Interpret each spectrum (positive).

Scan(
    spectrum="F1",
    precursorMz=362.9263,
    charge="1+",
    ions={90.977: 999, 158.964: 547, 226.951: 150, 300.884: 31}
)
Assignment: Probably not a sample metabolite as such: salt cluster ion, C5H5O10Na6+. Eluted at 0.3 min.

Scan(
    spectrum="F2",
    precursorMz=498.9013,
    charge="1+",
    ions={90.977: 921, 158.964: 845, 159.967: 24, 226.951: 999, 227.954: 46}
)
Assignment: Probably not a sample metabolite as such: salt cluster ion, C7H3O10F6Na6+. Eluted at 0.3 min.

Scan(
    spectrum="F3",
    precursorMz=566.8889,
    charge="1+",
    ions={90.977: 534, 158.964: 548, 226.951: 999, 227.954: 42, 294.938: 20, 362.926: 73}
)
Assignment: Likely inorganic or metal-containing ion. Eluted at 0.3 min.

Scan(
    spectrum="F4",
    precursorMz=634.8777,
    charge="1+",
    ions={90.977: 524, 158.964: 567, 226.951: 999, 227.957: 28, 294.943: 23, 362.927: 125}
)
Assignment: Likely inorganic or metal-containing ion. Eluted at 0.3 min.

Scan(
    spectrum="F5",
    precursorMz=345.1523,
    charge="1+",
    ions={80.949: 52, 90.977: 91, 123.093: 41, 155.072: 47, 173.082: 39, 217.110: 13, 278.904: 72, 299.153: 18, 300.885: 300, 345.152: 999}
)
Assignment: Ion formula probably C16H25O8+. A better scan would help confirm this. Eluted at 0.3 min.

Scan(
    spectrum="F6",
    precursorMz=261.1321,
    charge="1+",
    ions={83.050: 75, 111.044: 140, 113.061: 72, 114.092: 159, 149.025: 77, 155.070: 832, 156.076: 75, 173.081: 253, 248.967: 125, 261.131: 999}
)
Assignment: Probably not a sample metabolite as such: magnesium adduct ion, MgC12H19N3O2+. Eluted at 0.3 min.

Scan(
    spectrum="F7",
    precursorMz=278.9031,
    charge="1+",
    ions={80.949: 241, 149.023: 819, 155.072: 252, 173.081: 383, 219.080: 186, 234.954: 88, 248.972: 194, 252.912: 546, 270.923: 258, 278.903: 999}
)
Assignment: Likely inorganic or metal-containing ion. Eluted at 0.4 min.

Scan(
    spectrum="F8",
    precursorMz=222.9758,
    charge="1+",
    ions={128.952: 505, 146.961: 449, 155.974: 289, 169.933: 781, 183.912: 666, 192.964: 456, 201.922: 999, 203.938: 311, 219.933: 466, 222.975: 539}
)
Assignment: Likely inorganic or metal-containing ion. Eluted at 0.4 min.

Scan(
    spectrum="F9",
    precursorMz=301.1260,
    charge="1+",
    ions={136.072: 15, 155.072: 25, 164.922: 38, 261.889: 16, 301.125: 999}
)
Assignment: Ion formula probably C12H22NaO7+. A better scan would help confirm this. Eluted at 0.4 min.

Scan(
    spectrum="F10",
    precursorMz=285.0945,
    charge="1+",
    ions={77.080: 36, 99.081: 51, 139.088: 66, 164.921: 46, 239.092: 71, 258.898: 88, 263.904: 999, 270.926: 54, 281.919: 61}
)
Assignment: Ion formula probably C11H18NaO7+. Another ion of the same compound would help confirm this. Eluted at 0.4 min.

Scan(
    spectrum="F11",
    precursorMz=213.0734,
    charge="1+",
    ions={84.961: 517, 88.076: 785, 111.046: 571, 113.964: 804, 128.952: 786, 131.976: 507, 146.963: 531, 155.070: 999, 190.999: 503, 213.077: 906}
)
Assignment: Ion formula probably C8H14NaO5+. Another ion of the same compound would help confirm this. Much of the strong signal is not assigned to this ion. Eluted at 0.4 min.

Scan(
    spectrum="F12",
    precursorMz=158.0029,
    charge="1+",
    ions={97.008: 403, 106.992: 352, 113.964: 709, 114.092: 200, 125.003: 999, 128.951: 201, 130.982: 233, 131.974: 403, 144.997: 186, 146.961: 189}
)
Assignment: Likely inorganic or metal-containing ion. Eluted at 0.4 min.

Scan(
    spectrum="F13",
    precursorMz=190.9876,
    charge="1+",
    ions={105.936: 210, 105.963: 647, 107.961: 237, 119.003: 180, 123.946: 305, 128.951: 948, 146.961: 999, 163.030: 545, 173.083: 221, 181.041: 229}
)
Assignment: Likely inorganic or metal-containing ion. Eluted at 0.4 min.

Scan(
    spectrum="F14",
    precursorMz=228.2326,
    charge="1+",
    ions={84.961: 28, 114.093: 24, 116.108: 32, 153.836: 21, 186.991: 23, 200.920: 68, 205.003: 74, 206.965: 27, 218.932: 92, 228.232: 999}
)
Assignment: Ion formula probably C14H30NO+. A better scan would help confirm this. Eluted at 0.5 min.

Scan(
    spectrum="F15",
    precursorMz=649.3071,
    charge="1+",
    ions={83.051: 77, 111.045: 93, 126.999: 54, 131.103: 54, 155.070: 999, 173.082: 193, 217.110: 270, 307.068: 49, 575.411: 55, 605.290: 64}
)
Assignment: Ion formula probably C30H49O15+. Eluted at 0.5 min.
Ranked candidates for C30H48O15 [M+H]+: O=C1CCCCC(=O)OCCOCCOC(=O)CCCCC(=O)OCCOCCOC(=O)CCCCC(=O)OCCOCCO1 (in silico), p=0.22 | not listed, p=0.78

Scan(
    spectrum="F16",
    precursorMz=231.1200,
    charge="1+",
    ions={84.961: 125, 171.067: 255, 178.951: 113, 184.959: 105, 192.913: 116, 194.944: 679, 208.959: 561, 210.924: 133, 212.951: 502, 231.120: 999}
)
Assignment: The ion is C9H20NaO5+. Another ion of the same compound would help confirm this. Much of the strong signal is not assigned to this ion. Eluted at 0.5 min.

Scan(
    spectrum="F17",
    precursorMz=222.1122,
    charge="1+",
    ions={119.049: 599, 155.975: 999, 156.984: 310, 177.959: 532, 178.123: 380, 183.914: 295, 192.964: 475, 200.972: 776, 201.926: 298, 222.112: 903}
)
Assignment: Precursor loses CO2 to 178.123. Ion formula probably C12H16NO3+. A better scan would help confirm this. Much of the strong signal is not assigned to this ion. Eluted at 0.5 min.

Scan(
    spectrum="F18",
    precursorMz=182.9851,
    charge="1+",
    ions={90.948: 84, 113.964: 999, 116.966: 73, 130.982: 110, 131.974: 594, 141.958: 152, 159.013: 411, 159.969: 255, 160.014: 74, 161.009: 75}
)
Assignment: Likely inorganic or metal-containing ion. Eluted at 0.5 min.

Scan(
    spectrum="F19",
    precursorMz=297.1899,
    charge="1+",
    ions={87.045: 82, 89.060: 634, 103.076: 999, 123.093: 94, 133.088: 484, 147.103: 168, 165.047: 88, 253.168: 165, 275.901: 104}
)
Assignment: Ion C13H29O7+, likely [M+H]+ of C13H28O7; structure open. A better scan would help confirm this. Eluted at 0.5 min.
Ranked candidates for C13H28O7 [M+H]+: hexaethylene glycol monomethyl ether, COCCOCCOCCOCCOCCOCCO, p=0.44 | not listed, p=0.56

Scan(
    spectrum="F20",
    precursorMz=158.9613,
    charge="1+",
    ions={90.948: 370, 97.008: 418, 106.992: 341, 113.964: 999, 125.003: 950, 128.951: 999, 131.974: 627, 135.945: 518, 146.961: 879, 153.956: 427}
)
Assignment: Likely inorganic or metal-containing ion. Eluted at 0.5 min.

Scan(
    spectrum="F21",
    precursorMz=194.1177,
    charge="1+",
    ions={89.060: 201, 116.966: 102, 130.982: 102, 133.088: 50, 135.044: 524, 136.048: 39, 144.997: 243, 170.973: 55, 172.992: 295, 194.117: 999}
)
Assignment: Precursor loses C3H9N to 135.044. Ion formula probably C11H16NO2+. Eluted at 0.5 min.

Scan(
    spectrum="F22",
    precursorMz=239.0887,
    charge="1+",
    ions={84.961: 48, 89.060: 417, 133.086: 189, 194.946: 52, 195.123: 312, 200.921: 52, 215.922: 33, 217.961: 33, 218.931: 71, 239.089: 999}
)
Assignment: Tentatively Lactone G (AA-DEG), O=C1CCCCC(=O)OCCOCCO1 (C10H16O5, [M+Na]+). Another ion of the same compound would help confirm this. Eluted at 0.5 min.

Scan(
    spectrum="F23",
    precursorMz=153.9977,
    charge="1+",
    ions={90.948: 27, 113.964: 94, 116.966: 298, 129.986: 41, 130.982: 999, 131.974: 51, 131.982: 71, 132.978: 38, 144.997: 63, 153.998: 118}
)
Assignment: Likely inorganic or metal-containing ion. Eluted at 0.6 min.

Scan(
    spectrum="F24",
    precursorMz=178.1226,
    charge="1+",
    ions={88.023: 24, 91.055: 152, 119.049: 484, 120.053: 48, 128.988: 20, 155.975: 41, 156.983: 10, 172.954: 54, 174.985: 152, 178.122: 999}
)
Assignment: Precursor loses C3H9N to 119.049. The ion is C11H16NO+. A better scan would help confirm this. Eluted at 0.6 min.

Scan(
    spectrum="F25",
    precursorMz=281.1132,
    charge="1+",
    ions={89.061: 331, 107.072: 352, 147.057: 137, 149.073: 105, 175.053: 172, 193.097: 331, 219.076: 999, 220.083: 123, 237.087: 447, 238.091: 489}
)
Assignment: Precursor loses C5H8O4 to 149.073. Ion formula probably C13H17N2O5+. A better scan would help confirm this. Eluted at 0.6 min.
Ranked candidates for C13H18N2O6 [M+H-H2O]+: Cc1ccc(NC(=O)OCCO)cc1NC(=O)OCCO, p=0.16 | not listed, p=0.84

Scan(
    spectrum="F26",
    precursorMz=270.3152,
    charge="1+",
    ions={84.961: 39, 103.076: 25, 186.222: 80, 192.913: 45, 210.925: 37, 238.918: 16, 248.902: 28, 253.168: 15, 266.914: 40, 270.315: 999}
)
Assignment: Ion formula probably C18H40N+. Eluted at 0.6 min.

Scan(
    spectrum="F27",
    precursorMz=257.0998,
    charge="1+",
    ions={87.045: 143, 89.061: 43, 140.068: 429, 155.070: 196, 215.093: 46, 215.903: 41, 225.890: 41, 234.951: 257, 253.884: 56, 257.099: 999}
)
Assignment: Ion formula probably C10H18NaO6+. Another ion of the same compound would help confirm this. Eluted at 0.7 min.

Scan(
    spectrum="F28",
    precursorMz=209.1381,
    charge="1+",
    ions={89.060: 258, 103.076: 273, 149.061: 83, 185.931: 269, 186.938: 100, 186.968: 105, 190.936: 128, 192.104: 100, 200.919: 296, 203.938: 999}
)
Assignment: The ion is C9H21O5+. Much of the strong signal is not assigned to this ion. Eluted at 0.7 min.

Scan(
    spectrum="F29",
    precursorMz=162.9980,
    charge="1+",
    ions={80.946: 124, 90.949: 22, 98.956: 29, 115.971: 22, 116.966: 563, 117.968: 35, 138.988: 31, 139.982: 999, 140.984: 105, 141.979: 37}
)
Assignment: Likely inorganic or metal-containing ion. Eluted at 0.7 min.

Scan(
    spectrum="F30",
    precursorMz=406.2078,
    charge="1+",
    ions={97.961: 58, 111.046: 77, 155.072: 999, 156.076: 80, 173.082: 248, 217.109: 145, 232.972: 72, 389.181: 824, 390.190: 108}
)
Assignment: Precursor loses NH3 to 389.181. [M+NH4]+ of C18H28O9; a weak lead is 1,4,7,14,17-pentaoxacyclotricosane-8,13,18,23-tetrone, O=C1CCCCC(=O)OCCOC(=O)CCCCC(=O)OCCOCCO1 or something close to it. Likely class: Carboxylic acids and derivatives. Eluted at 0.8 min.
Ranked candidates for C18H28O9 [M+NH4]+: 1,4,7,14,17-pentaoxacyclotricosane-8,13,18,23-tetrone, O=C1CCCCC(=O)OCCOC(=O)CCCCC(=O)OCCOCCO1, p=0.38 | not listed, p=0.62

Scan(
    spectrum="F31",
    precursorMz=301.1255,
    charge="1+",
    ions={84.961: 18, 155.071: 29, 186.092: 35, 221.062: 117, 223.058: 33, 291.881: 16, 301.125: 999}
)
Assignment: Ion formula probably C13H18N4NaO3+. Another ion of the same compound would help confirm this. Eluted at 0.9 min.

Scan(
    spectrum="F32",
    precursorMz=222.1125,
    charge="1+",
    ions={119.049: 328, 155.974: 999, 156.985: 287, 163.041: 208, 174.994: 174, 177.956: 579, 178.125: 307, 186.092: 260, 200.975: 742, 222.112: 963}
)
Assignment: Precursor loses 2 H2O to 186.092, C3H9N to 163.041. The ion is C12H16NO3+. A better scan would help confirm this. Much of the strong signal is not assigned to this ion. Eluted at 0.9 min.

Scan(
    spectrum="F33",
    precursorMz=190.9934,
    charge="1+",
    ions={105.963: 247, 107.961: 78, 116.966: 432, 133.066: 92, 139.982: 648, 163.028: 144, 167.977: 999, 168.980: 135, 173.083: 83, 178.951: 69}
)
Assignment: Likely inorganic or metal-containing ion. Eluted at 0.9 min.

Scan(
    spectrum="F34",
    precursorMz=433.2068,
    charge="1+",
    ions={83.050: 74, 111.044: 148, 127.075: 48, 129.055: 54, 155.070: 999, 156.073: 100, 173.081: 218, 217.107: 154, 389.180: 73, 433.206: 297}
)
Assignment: Tentatively 1,4,7,14,17,20-hexaoxacyclohexacosane-8,13,21,26-tetrone, O=C1CCCCC(=O)OCCOCCOC(=O)CCCCC(=O)OCCOCCO1 (C20H32O10, [M+H]+). Likely class: Carboxylic acids and derivatives. Eluted at 0.9 min.
Ranked candidates for C20H32O10 [M+H]+: 1,4,7,14,17,20-hexaoxacyclohexacosane-8,13,21,26-tetrone, O=C1CCCCC(=O)OCCOCCOC(=O)CCCCC(=O)OCCOCCO1, p=0.67 | not listed, p=0.33

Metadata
Mass spectrometer: Q Exactive
Preparation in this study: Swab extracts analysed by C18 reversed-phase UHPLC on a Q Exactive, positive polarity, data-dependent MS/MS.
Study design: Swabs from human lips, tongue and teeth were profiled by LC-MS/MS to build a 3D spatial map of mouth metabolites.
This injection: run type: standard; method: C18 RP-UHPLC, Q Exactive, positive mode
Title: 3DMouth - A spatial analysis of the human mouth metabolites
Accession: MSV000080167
